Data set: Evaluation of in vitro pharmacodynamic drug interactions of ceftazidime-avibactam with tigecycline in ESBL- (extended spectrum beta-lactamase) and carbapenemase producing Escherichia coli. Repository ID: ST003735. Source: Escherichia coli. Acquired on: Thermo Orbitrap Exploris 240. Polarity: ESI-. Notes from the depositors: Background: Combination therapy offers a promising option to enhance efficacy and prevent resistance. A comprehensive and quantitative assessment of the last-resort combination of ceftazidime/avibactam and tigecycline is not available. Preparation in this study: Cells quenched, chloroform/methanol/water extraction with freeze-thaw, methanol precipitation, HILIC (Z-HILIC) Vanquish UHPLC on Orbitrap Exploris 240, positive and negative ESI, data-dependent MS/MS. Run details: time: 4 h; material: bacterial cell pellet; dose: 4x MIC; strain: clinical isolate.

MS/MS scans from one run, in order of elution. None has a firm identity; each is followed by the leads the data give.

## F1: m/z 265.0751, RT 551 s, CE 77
59.0139[100] C2H3O2-
113.8619[7]
122.0190[8]
155.8106[7]
Interpretation: Ion formula probably C10H17O6S-. A better scan would help confirm this. Confidence 0.89.

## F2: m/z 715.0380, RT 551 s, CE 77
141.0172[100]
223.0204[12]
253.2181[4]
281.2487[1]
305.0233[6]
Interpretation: Probably not a sample metabolite as such: salt cluster ion, C18H27O18Na8-. Confidence 0.65.

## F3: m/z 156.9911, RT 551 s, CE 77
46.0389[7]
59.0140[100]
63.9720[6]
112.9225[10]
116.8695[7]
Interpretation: Neutral losses: H3PO4 to 59.0140.

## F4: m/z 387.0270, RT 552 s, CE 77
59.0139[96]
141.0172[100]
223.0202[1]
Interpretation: Probably not a sample metabolite as such: salt cluster ion, C10H15O10Na4-. Confidence 0.86.

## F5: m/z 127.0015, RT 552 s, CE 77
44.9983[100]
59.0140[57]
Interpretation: Probably not a sample metabolite as such: salt cluster ion, C3H4O4Na-. Confidence 0.97.

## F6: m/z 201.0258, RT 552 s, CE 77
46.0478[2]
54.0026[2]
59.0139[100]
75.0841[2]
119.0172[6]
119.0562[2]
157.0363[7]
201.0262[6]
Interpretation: Tentative formulas, best first: C5H13O4S2- (score 0.28, explains 60%).

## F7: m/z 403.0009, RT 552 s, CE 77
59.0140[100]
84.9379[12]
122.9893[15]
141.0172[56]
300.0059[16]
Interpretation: Probably not a sample metabolite as such: salt cluster ion, C8H15O12PNa3-. A better scan would help confirm this. Confidence 0.92.

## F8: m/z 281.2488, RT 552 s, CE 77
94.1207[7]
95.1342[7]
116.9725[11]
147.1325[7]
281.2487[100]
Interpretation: Composition C18H33O2-; not identified further.

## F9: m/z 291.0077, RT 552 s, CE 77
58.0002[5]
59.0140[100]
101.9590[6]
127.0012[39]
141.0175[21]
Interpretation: Composition C7H14Cl2N2O4P-; not identified further. A better scan would help confirm this.

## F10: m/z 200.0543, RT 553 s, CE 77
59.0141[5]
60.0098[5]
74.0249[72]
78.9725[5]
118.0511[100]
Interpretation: Not annotated.

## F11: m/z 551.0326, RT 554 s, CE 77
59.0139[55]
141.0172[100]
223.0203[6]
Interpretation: Probably not a sample metabolite as such: salt cluster ion, C14H21O14Na6-. Confidence 0.94.

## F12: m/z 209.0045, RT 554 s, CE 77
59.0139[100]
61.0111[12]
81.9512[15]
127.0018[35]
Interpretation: Probably not a sample metabolite as such: salt cluster ion, C5H7O6Na2-. A better scan would help confirm this. Confidence 0.94.

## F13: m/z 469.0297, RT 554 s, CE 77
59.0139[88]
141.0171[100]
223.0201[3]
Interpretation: Probably not a sample metabolite as such: salt cluster ion, C12H18O12Na5-. Confidence 0.92.

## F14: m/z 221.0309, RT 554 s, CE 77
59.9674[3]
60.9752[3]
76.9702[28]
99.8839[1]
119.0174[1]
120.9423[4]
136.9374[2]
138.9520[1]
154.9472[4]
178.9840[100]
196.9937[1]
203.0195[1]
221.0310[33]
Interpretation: Likely inorganic or metal-containing ion. Confidence 0.80.

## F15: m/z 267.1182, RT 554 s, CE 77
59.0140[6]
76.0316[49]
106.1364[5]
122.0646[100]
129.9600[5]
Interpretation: Tentative formulas, best first: C13H19N2O2S- (score 0.10, explains 82%).

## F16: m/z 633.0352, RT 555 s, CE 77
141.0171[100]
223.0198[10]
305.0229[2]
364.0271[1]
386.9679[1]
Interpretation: Probably not a sample metabolite as such: salt cluster ion, C16H24O16Na7-. Confidence 0.73.

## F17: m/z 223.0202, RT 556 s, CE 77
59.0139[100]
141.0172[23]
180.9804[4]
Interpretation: Probably not a sample metabolite as such: salt cluster ion, C6H9O6Na2-. Confidence 0.97.

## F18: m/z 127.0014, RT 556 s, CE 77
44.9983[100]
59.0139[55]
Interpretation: Probably not a sample metabolite as such: salt cluster ion, C3H4O4Na-. Confidence 0.97.

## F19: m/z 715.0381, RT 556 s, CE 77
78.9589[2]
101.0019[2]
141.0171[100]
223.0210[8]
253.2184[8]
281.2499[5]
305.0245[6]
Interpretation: Probably not a sample metabolite as such: salt cluster ion, C18H27O18Na8-. Confidence 0.65.
